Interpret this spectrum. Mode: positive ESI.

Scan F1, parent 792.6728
88.1124|119 <C5H14N+>
431.0748|97
485.3014|136
493.3874|1000 <C30H53O5+>
603.5297|182
636.2729|111
745.5880|104
Assignment: Probably HexCer 42:2;O2, C48H91NO8, as [M+H-H2O]+. A better scan would help confirm this.

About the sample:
Species: Homo sapiens
MS platform: Thermo Q Exactive Orbitrap
Study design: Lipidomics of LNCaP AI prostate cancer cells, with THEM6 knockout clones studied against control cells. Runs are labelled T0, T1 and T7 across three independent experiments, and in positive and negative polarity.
Strain: LNCaP AI
Extract: butanol-methanol (1:1)
Material: LNCaP AI cells
Method: positive polarity, reversed-phase C18
This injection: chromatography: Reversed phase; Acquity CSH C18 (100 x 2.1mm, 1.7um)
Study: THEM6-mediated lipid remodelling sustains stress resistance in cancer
